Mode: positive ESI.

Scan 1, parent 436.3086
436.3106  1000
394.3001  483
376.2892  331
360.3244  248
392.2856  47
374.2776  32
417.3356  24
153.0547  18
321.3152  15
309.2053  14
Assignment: Losses from the precursor: C2H2O to 394.3001, C2H4O2 to 376.2892. Candidate ion formulas, none certain: C22H46NO5S+ (score 0.11, explains 69%). Observed at 271 s.

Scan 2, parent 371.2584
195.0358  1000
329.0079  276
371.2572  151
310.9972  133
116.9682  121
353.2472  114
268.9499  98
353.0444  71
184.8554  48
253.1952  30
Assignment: Ion formula probably C24H35O3+. Some main peaks are unassigned, so the spectrum may be mixed. Observed at 291 s.

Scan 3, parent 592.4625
592.4606  1000 (C32H66NO6S+ precursor)
559.4730  703
574.4513  530 (C32H64NO5S+ loss of H2O)
334.2428  294 (C17H36NO3S+)
352.2529  143 (C17H38NO4S+)
258.2428  38 (C15H32NO2+)
195.0355  29
541.4609  29
252.2699  23
534.3502  21
Assignment: C32H66NO6S+; most likely C32H65NO6S as [M+H]+. No structure assigned. (p = 0.80). Observed at 262 s.
Possible structures for C32H65NO6S [M+H]+ (probability): CC(C)CCCCCCCCCCCC(O)C(CS(=O)(=O)O)NC(=O)C(O)CCCCCCCCCCC(C)C, p=0.23; CCCCCCCCCCCCCCC(O)C(CS(=O)(=O)O)NC(=O)C(O)CCCCCCCCCCCCC, p=0.14; not listed, p=0.63

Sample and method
Organism: Mus musculus
Material: plasma
Time: 10.4 months of age
Treatment: control diet (maternal)
Method: QTOF positive mode
Data set: Metabolomics Workbench ST000779 - GNPS - Lipidomics pilot project for mice exposure to bisphenol A and high fat diets
MassIVE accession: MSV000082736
